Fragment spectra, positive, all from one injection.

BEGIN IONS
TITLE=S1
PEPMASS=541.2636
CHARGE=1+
293.2103 83 C18H29O3+
275.2000 100 C18H27O2+
257.1898 23 C18H25O+
191.1429 14 C13H19O+
187.1481 16 C14H19+
179.1068 13 C11H15O2+
173.1324 22 C13H17+
163.1116 13 C11H15O+
159.1169 16 C12H15+
153.0910 20 C9H13O2+
149.0961 27 C10H13O+
145.1010 14 C11H13+
137.0961 15 C9H13O+
135.1167 14 C10H15+
133.1011 17 C10H13+
127.0389 21 C6H7O3+
125.0961 14 C8H13O+
121.1011 31 C9H13+
119.0855 18 C9H11+
111.0804 13 C7H11O+
109.1011 18 C8H13+
107.0855 20 C8H11+
95.0855 20 C7H11+
93.0699 20 C7H9+
85.0649 22 C5H9O+
85.0285 27 C4H5O2+
81.0700 22 C6H9+
81.0336 13 C5H5O+
END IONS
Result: Likely formula C27H40O11 ([M+H]+, ion C27H41O11+). Confidence 0.80. Eluted at 610 s.

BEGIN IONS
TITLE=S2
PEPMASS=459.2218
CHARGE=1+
447.3468 7
211.1693 82 C13H23O2+
193.1587 58 C13H21O+
191.1063 6 C12H15O2+
175.1481 51 C13H19+
163.1120 10 C11H15O+
151.1481 11 C11H19+
151.1118 9 C10H15O+
149.1323 9 C11H17+
137.0962 20 C9H13O+
135.1168 100 C10H15+
133.1011 22 C10H13+
123.1168 8 C9H15+
123.0804 13 C8H11O+
121.1011 18 C9H13+
119.0855 39 C9H11+
109.1012 96 C8H13+
109.0648 8 C7H9O+
107.0855 26 C8H11+
105.0700 9 C8H9+
97.0284 4 C5H5O2+
95.0855 26 C7H11+
93.0699 13 C7H9+
85.0285 5 C4H5O2+
83.0856 5 C6H11+
83.0492 10 C5H7O+
81.0700 14 C6H9+
79.0544 6 C6H7+
END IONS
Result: Tentatively CC1=CC(=O)CC(C)(C)C1CCC(C)OC1OC(COC(=O)CC(=O)O)C(O)C(O)C1O or a related isomer (C22H34O10, [M+H]+). Class: Fatty Acyls. Confidence 0.52. Eluted at 632 s.
Possible structures for C22H34O10 [M+H]+ (probability): CC1=CC(=O)CC(C)(C)C1CCC(C)OC1OC(COC(=O)CC(=O)O)C(O)C(O)C1O (0.40) | something else (0.60)

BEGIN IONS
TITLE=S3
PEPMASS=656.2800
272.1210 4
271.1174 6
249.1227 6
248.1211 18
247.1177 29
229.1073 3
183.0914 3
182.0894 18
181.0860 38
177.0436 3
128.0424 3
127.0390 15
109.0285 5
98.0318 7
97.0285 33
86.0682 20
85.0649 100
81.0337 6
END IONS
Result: Low-mass fragments fit 127.0390 C6H7O3+, 109.0285 C6H5O2+, 97.0285 C5H5O2+, 85.0649 C5H9O+, 81.0337 C5H5O+. Eluted at 659 s.

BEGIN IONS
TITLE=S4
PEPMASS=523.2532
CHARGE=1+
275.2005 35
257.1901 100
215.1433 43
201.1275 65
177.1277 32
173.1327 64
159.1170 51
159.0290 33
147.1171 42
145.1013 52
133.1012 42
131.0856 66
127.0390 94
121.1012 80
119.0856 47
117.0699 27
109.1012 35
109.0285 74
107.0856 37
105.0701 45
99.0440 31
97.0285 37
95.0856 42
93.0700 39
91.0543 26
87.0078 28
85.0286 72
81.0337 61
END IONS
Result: Tentative formulas, best first: C27H39O10+ (100% of fragment height). If C27H39O10+: assigned ions: 275.2005 C18H27O2+, 257.1901 C18H25O+, 215.1433 C15H19O+, 201.1275 C14H17O+, 177.1277 C12H17O+, 173.1327 C13H17+, 159.1170 C12H15+, 159.0290 C6H7O5+, 147.1171 C11H15+, 145.1013 C11H13+, 133.1012 C10H13+, 131.0856 C10H11+, 127.0390 C6H7O3+, 121.1012 C9H13+, 119.0856 C9H11+, 117.0699 C9H9+, 109.1012 C8H13+, 109.0285 C6H5O2+, 107.0856 C8H11+, 105.0701 C8H9+, 99.0440 C5H7O2+, 97.0285 C5H5O2+, 95.0856 C7H11+, 93.0700 C7H9+, 91.0543 C7H7+, 87.0078 C3H3O3+, 85.0286 C4H5O2+, 81.0337 C5H5O+. Eluted at 648 s.

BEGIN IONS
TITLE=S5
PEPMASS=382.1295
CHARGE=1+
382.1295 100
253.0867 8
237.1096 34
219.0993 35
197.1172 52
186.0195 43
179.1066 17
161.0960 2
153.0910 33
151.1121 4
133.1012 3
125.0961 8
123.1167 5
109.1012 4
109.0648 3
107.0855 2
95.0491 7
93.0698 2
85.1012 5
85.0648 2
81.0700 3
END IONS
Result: Losses from the precursor: C5H7NO3 to 253.0867. Low-mass fragments fit 151.1121 C10H15O+, 133.1012 C10H13+, 125.0961 C8H13O+, 123.1167 C9H15+, 109.1012 C8H13+, 109.0648 C7H9O+, 95.0491 C6H7O+, 85.1012 C6H13+, 81.0700 C6H9+. Tentative formulas, best first: C16H25NNaO6S+ (100% of fragment height). Eluted at 610 s.

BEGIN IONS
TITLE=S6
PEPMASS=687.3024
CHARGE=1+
641.2594 9 C35H37N4O8+ (C2H6O lost)
565.2419 100 C32H37O9+
564.2343 43 C30H34N3O8+
536.2018 28 C28H30N3O8+
504.1749 5 C27H26N3O7+
492.2124 11 C27H30N3O6+
460.1852 7 C26H26N3O5+
456.1550 6 C26H22N3O5+
383.1239 22 C20H19N2O6+
371.1238 12 C19H19N2O6+
351.0976 46 C19H15N2O5+
333.0869 9 C19H13N2O4+
323.1025 11 C18H15N2O4+
307.1075 20 C18H15N2O3+
305.0909 11 C18H13N2O3+
279.1123 15 C17H15N2O2+
279.0762 18 C16H11N2O3+
277.0968 11 C17H13N2O2+
265.0970 6 C16H13N2O2+
251.1176 6 C16H15N2O+
249.1022 7 C16H13N2O+
166.0863 35 C9H12NO2+
138.0912 21 C8H12NO+
136.0753 5 C8H10NO+
122.0602 6 C7H8NO+
120.0807 9 C8H10N+
110.0964 15 C7H12N+
96.0808 8 C6H10N+
END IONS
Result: Tentative composition C37H43N4O9+. Class: Tetrapyrroles and derivatives. Confidence 0.81. Eluted at 625 s.

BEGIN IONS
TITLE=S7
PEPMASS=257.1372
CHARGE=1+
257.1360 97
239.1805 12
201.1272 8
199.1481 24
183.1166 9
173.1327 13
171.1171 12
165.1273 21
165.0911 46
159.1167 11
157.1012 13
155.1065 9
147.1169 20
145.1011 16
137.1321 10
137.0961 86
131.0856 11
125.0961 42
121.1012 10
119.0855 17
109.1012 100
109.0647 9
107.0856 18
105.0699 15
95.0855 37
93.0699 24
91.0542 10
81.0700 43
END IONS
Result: Losses from the precursor: C5H8O4 to 125.0961, C6H10O5 to 95.0855. Tentative formulas, best first: C13H21O5+ (92% of fragment height). If C13H21O5+: fragment formulas: 165.1273 C11H17O+, 165.0911 C10H13O2+, 159.1167 C12H15+, 157.1012 C12H13+, 155.1065 C9H15O2+, 147.1169 C11H15+, 145.1011 C11H13+, 137.1321 C10H17+, 137.0961 C9H13O+, 131.0856 C10H11+, 125.0961 C8H13O+, 121.1012 C9H13+, 119.0855 C9H11+, 109.1012 C8H13+, 109.0647 C7H9O+, 107.0856 C8H11+, 105.0699 C8H9+, 95.0855 C7H11+, 93.0699 C7H9+, 91.0542 C7H7+, 81.0700 C6H9+. Eluted at 602 s.

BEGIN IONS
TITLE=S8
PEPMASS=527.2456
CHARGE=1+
527.2478 100 precursor
509.2355 15 C24H38NaO10+ (H2O lost)
483.2609 37
465.2456 7 C23H38NaO8+ (CH2O3 lost)
441.2492 10 C23H37O8+ (CH3NaO3 lost)
439.7099 2
291.1952 7 C18H27O3+
289.0529 10 C9H14NaO9+
279.1940 9 C15H28NaO3+
279.1576 3 C14H24NaO4+
261.1835 4 C15H26NaO2+
260.2102 2
245.0632 6 C8H14NaO7+
133.1009 2 C10H13+
127.0393 3 C6H7O3+
125.0956 3 C8H13O+
121.1010 3 C9H13+
119.0856 4 C9H11+
109.1010 3 C8H13+
107.0854 3 C8H11+
105.0700 3 C8H9+
99.0803 3 C6H11O+
97.0285 3 C5H5O2+
93.0700 3 C7H9+
85.0285 5 C4H5O2+
81.0701 5 C6H9+
81.0336 4 C5H5O+
79.0543 3 C6H7+
END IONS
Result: Likely formula C24H40O11 ([M+Na]+, ion C24H40NaO11+). Confidence 0.98. Eluted at 606 s.

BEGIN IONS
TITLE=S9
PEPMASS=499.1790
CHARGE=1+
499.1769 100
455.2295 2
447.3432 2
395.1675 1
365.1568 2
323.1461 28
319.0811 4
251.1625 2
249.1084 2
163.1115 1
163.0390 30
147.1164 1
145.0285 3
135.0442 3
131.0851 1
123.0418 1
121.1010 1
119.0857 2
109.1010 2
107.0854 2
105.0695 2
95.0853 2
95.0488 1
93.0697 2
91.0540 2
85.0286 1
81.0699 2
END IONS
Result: Losses from the precursor: C6H8O6 to 323.1461. Low-mass fragments fit 119.0857 C9H11+, 109.1010 C8H13+, 107.0854 C8H11+, 105.0695 C8H9+, 95.0853 C7H11+, 93.0697 C7H9+, 91.0540 C7H7+, 81.0699 C6H9+. Eluted at 621 s.

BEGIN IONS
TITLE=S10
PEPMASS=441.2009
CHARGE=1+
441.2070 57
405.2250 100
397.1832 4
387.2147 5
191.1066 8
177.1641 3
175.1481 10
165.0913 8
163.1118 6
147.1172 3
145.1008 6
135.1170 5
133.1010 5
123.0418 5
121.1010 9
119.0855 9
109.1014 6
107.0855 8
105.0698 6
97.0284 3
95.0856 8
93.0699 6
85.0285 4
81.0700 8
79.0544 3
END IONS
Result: Losses from the precursor: HCl to 405.2250. Low-mass fragments fit 165.0913 C10H13O2+, 163.1118 C11H15O+, 145.1008 C11H13+, 133.1010 C10H13+, 121.1010 C9H13+, 119.0855 C9H11+, 109.1014 C8H13+, 107.0855 C8H11+, 105.0698 C8H9+, 95.0856 C7H11+, 93.0699 C7H9+, 81.0700 C6H9+. Eluted at 639 s.

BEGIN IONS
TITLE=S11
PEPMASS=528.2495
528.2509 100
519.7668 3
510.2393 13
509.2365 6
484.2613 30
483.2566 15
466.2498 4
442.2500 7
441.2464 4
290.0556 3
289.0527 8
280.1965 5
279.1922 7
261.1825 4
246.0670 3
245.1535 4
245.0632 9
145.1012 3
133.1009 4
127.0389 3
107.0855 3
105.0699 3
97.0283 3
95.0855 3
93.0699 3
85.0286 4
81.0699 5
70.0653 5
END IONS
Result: Losses from the precursor: H2O to 510.2393, CO2 to 484.2613, C3H2O3 to 442.2500. Low-mass fragments fit 145.1012 C11H13+, 133.1009 C10H13+, 127.0389 C6H7O3+, 107.0855 C8H11+, 105.0699 C8H9+, 97.0283 C5H5O2+, 95.0855 C7H11+, 93.0699 C7H9+, 85.0286 C4H5O2+, 81.0699 C6H9+, 70.0653 C4H8N+. Often a marker: 70.0653 (proline immonium); isomers are possible. Eluted at 604 s.

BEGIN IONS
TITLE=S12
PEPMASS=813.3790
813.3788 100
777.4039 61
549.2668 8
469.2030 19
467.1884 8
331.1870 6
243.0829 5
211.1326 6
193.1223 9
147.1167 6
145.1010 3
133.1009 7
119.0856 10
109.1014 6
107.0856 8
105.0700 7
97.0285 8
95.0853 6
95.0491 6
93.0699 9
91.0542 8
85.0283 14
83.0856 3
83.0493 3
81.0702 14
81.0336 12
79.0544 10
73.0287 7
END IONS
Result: Losses from the precursor: HCl to 777.4039. Low-mass fragments fit 147.1167 C11H15+, 145.1010 C11H13+, 133.1009 C10H13+, 119.0856 C9H11+, 109.1014 C8H13+, 107.0856 C8H11+, 105.0700 C8H9+, 97.0285 C5H5O2+, 95.0853 C7H11+, 95.0491 C6H7O+, 93.0699 C7H9+, 91.0542 C7H7+, 85.0283 C4H5O2+, 83.0856 C6H11+, 83.0493 C5H7O+, 81.0702 C6H9+, 81.0336 C5H5O+, 79.0544 C6H7+, 73.0287 C3H5O2+. Eluted at 649 s.

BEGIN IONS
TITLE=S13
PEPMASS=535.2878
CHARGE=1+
535.2881 100 precursor
447.3463 2
307.1513 11 C15H24NaO5+
287.0556 2
251.1252 15 C12H20NaO4+
215.0810 4
193.1221 2 C12H17O2+
169.0764 2
163.0390 8 C9H7O3+
147.1172 1 C11H15+
133.1012 1 C10H13+
131.0860 1 C10H11+
129.0544 2 C6H9O3+
121.1014 2 C9H13+
119.0855 2 C9H11+
111.0441 2 C6H7O2+
109.1011 2 C8H13+
105.0699 3 C8H9+
97.0284 2 C5H5O2+
95.0854 2 C7H11+
95.0492 3 C6H7O+
93.0697 3 C7H9+
91.0543 2 C7H7+
85.0284 4 C4H5O2+
83.0492 1 C5H7O+
81.0700 4 C6H9+
81.0335 3 C5H5O+
79.0544 2 C6H7+
END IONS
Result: Likely formula C27H44O9 ([M+Na]+, ion C27H44NaO9+). Confidence 0.83. Eluted at 616 s.

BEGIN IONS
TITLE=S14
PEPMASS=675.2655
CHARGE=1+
657.2551 69 C35H37N4O9+ (H2O lost)
639.2462 24 C35H35N4O8+ (2 H2O lost)
625.2294 21 C34H33N4O8+ (CH6O2 lost)
607.2197 12 C34H31N4O7+ (CH8O3 lost)
504.1760 31 C27H26N3O7+
492.1762 47 C26H26N3O7+
474.1665 18 C26H24N3O6+
472.1499 100 C26H22N3O6+
460.1920 16
454.1399 42 C26H20N3O5+
444.1558 9 C25H22N3O5+
442.1836 10
428.1611 13 C25H22N3O4+
426.1472 9
400.1667 12
309.1229 16 C18H17N2O3+
277.0965 16 C17H13N2O2+
249.1017 20 C16H13N2O+
166.0864 37 C9H12NO2+
138.0912 39 C8H12NO+
136.0756 16 C8H10NO+
122.0598 12 C7H8NO+
120.0808 18 C8H10N+
110.0965 27 C7H12N+
108.0807 13 C7H10N+
96.0807 16 C6H10N+
94.0651 9 C6H8N+
93.0699 10 C7H9+
END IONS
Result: Likely formula C35H38N4O10 ([M+H]+, ion C35H39N4O10+). Class: Tetrapyrroles and derivatives. Confidence 0.88. Eluted at 622 s.

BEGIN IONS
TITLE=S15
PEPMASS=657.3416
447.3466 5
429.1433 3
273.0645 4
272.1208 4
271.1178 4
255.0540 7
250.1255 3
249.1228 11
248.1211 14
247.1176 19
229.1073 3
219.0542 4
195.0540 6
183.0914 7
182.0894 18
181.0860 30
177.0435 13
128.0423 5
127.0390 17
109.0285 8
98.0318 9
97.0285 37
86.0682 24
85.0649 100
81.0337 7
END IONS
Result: Low-mass fragments fit 127.0390 C6H7O3+, 109.0285 C6H5O2+, 97.0285 C5H5O2+, 85.0649 C5H9O+, 81.0337 C5H5O+. Eluted at 658 s.

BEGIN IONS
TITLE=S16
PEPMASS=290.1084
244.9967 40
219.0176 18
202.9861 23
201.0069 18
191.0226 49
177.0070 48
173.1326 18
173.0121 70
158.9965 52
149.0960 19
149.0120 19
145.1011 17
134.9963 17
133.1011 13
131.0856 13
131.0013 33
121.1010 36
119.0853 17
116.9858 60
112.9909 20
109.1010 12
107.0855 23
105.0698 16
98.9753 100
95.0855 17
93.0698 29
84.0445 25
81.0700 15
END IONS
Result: Low-mass fragments fit 84.0445 C4H6NO+, 81.0700 C6H9+. Often a marker: 84.0445 (glutamate or glutamine fragment); isomers are possible. Eluted at 626 s.

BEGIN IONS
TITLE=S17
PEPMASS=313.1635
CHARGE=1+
313.1639 73 precursor
295.0599 10
277.0489 4
275.2007 3
269.0805 8
251.0705 19
249.0546 4
233.0598 3
223.0756 16
211.0964 3
205.0650 6
160.0519 4
133.1013 5 C10H13+
127.0391 38 C6H7O3+
109.1010 4
109.0285 47 C6H5O2+
107.0856 4
105.0699 3
99.0441 6 C5H7O2+
97.0282 4
95.0854 5 C7H11+
91.0542 3
85.0649 100 C5H9O+
81.0700 5 C6H9+
81.0337 44 C5H5O+
71.0857 3
END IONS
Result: Tentative composition C16H25O6+. Confidence 0.74. Eluted at 658 s.

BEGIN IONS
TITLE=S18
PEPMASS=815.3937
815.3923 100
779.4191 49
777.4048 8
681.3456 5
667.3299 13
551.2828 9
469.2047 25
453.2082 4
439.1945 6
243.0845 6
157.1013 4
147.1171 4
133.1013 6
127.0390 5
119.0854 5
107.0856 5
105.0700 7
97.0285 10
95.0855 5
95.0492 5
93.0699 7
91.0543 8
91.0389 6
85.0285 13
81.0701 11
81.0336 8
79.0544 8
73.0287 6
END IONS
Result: Losses from the precursor: HCl to 779.4191. Low-mass fragments fit 157.1013 C12H13+, 147.1171 C11H15+, 133.1013 C10H13+, 127.0390 C6H7O3+, 119.0854 C9H11+, 107.0856 C8H11+, 105.0700 C8H9+, 97.0285 C5H5O2+, 95.0855 C7H11+, 95.0492 C6H7O+, 93.0699 C7H9+, 91.0543 C7H7+, 91.0389 C3H7O3+, 85.0285 C4H5O2+, 81.0701 C6H9+, 81.0336 C5H5O+, 79.0544 C6H7+, 73.0287 C3H5O2+. Often a marker: 91.0543 (benzyl or tropylium); isomers are possible. Eluted at 648 s.

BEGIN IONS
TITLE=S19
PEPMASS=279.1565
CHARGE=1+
279.1562 100 precursor
251.0545 2
233.0603 2
219.0570 7
205.0647 2
159.1169 2 C12H15+
149.0597 3 C9H9O2+
149.0237 4
137.0964 2 C9H13O+
133.1011 2 C10H13+
133.0648 13 C9H9O+
131.0852 1 C10H11+
129.0546 4 C6H9O3+
123.1168 2 C9H15+
123.0806 3 C8H11O+
121.1011 2 C9H13+
119.0853 2 C9H11+
111.0442 2 C6H7O2+
109.1012 5 C8H13+
107.0854 4 C8H11+
105.0700 3 C8H9+
95.0856 6 C7H11+
93.0699 3 C7H9+
91.0541 2 C7H7+
83.0493 4 C5H7O+
81.0700 6 C6H9+
81.0336 5 C5H5O+
79.0545 2 C6H7+
END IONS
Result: Tentative composition C14H24NaO4+. A better scan would help confirm this. Confidence 0.75. Eluted at 653 s.

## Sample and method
Species: Solanum lycopersicum
Instrument: Q Exactive
Sample metadata: extract: methanol-water (1:1); method: Scherzo column, positive ESI, Q Exactive; time: 3 days post planting; material: Seedling
Title: Tomato Endophyte Positive Mode
